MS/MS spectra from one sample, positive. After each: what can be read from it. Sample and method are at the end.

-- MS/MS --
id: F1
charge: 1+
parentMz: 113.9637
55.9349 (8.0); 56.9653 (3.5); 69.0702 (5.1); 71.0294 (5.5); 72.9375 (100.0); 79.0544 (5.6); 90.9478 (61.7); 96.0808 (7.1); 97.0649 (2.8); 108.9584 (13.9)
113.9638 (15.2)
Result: Probably not a sample metabolite as such: iron adduct ion, FeC2H4NO+. tR 48 s.

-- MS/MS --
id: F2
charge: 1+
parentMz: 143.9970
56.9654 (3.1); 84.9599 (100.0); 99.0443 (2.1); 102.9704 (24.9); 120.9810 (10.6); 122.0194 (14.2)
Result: Likely inorganic or metal-containing ion. tR 40 s.

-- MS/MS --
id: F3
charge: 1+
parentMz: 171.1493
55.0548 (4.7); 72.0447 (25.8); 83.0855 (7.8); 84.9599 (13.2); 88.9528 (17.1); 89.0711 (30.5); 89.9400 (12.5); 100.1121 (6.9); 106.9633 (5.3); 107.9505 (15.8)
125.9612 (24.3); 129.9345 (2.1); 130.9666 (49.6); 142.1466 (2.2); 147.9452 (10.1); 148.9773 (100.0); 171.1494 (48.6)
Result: Ion formula probably C9H19N2O+. Some main peaks are unassigned, so the spectrum may be mixed. tR 44 s.

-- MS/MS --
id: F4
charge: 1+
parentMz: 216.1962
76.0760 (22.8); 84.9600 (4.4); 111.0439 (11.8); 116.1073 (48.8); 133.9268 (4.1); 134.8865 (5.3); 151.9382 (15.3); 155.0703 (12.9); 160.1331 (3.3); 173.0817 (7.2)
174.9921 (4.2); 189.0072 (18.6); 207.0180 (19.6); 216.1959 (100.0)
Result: C12H26NO2+; most likely C12H25NO2 as [M+H]+. No structure assigned. tR 37 s.

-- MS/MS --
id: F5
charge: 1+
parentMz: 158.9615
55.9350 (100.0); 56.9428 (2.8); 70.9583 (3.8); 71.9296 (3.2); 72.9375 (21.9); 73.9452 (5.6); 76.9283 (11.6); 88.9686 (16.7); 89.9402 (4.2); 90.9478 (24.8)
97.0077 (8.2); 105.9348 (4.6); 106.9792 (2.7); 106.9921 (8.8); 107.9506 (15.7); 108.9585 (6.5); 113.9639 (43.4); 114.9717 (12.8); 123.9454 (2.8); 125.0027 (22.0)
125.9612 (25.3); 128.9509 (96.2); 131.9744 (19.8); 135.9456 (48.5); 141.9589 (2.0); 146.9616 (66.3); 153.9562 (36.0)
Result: Likely inorganic or metal-containing ion. tR 35 s.

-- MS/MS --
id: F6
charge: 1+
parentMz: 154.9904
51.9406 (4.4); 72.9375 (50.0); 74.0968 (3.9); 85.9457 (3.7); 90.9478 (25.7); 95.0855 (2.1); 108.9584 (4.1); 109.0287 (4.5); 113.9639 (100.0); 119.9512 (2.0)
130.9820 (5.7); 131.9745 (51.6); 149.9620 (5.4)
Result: Likely inorganic or metal-containing ion. tR 40 s.

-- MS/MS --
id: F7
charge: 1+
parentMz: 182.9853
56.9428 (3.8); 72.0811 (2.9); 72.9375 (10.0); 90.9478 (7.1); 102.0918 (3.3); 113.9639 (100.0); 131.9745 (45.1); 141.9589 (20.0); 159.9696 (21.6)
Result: Likely inorganic or metal-containing ion. tR 41 s.

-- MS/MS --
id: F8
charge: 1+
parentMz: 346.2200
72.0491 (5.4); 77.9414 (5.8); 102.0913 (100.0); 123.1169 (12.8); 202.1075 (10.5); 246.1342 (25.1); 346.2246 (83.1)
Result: By mass alone: 123.1169 C9H15+. Formula candidates: C21H32NOS+, score 0.13. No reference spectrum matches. tR 46 s.

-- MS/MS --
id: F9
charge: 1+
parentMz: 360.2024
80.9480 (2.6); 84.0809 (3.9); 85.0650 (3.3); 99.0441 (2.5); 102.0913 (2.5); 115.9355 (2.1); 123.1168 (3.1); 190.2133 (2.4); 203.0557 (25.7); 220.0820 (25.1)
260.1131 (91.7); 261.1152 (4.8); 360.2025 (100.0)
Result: C17H30NO7+; most likely C17H29NO7 as [M+H]+. No structure assigned. This scan alone may not settle the call. tR 41 s.
Peak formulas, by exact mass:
- m/z 84.0809 C5H10N+
- m/z 203.0557 C8H11O6+ (loss of C9H19NO)
- m/z 220.0820 C8H14NO6+ (loss of C9H16O)
- m/z 260.1131 C11H18NO6+ (loss of C6H12O)
- m/z 360.2025 C17H30NO7+ precursor
Ranked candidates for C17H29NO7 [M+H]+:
- CC1(C)CC(OC(=O)CC(CC(=O)O)C(=O)O)CC(C)(C)N1CCO (in silico) (0.11)
- something else (0.89)

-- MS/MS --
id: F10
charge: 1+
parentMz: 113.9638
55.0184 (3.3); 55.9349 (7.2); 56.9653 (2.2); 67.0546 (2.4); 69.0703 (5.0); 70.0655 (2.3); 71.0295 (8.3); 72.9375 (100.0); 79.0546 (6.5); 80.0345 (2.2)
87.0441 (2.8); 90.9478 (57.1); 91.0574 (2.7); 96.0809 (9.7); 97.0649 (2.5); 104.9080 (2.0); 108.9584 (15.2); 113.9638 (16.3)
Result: Probably not a sample metabolite as such: iron adduct ion, FeC2H4NO+. tR 38 s.

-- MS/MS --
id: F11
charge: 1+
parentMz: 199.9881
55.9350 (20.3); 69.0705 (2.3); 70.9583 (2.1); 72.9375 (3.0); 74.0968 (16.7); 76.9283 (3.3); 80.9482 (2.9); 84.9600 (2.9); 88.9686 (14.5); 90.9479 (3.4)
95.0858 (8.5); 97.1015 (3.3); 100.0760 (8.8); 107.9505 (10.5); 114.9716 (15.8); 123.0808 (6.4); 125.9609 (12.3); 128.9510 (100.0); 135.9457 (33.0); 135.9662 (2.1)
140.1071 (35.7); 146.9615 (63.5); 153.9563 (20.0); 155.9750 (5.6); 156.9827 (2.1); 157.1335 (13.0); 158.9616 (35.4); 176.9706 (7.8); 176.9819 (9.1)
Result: Likely inorganic or metal-containing ion. tR 34 s.

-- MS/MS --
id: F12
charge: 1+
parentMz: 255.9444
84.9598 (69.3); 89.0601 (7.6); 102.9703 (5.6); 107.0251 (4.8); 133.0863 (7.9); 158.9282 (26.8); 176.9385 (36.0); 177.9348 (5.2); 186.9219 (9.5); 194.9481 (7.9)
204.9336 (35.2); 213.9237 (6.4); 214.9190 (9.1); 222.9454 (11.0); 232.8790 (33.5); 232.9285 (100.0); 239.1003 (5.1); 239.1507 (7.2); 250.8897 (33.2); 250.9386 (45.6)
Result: Likely inorganic or metal-containing ion. tR 40 s.

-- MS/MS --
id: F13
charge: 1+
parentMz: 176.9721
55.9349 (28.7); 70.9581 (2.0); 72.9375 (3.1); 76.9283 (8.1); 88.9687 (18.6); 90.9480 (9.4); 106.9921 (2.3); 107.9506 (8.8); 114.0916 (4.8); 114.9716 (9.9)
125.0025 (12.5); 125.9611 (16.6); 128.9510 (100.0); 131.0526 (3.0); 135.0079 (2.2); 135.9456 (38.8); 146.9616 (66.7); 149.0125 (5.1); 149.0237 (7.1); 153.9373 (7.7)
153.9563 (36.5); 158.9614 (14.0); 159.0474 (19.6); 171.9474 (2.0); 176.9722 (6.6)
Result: Likely inorganic or metal-containing ion. tR 43 s.

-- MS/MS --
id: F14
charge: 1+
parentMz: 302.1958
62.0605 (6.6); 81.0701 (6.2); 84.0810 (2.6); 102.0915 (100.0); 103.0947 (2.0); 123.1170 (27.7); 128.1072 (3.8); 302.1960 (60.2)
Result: Tentatively CC1(C)CC(OC(=O)CCC(=O)O)CC(C)(C)N1CCO (C15H27NO5, [M+H]+). tR 47 s.
Peak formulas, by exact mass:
- m/z 62.0605 C2H8NO+
- m/z 81.0701 C6H9+
- m/z 102.0915 C5H12NO+
- m/z 123.1170 C9H15+ (loss of C6H13NO5)
- m/z 302.1960 C15H28NO5+ precursor
Ranked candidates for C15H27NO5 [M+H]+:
- CC1(C)CC(OC(=O)CCC(=O)O)CC(C)(C)N1CCO (0.66)
- CC1(C)CC(O)CC(C)(C)N1CCOC(=O)CCC(=O)O (0.05)
- CCON1C(C)(C)CC(OC(=O)CCC(=O)O)CC1(C)C (0.04)
- CC(O)N1C(C)(C)CC(OC(=O)CCC(=O)O)CC1(C)C (0.03)
- something else (0.22)

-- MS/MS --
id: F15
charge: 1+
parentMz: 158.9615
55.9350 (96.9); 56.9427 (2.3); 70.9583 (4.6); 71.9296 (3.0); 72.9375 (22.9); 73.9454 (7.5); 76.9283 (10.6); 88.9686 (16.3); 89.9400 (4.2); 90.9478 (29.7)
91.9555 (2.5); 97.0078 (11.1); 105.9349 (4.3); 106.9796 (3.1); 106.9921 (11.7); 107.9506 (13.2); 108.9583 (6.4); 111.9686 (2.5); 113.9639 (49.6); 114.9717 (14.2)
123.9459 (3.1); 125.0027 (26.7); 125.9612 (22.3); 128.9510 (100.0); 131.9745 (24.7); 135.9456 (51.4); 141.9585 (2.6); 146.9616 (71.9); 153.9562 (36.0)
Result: Likely inorganic or metal-containing ion. tR 46 s.

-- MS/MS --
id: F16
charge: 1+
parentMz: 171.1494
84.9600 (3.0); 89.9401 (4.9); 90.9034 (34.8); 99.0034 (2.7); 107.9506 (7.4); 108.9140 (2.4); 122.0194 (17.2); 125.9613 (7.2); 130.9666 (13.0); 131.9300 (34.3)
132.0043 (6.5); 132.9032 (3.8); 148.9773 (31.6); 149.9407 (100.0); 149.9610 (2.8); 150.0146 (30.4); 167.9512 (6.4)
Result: Composition C9H19N2O+; not identified further. This scan alone may not settle the call. Some main peaks are unassigned, so the spectrum may be mixed. tR 42 s.

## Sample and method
Source given for the study: environmental samples
Acquired on: Q Exactive
Preparation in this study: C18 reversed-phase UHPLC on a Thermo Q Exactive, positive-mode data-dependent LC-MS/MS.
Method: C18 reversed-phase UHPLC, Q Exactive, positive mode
Project: EMP 500 Metabolomics
Accession: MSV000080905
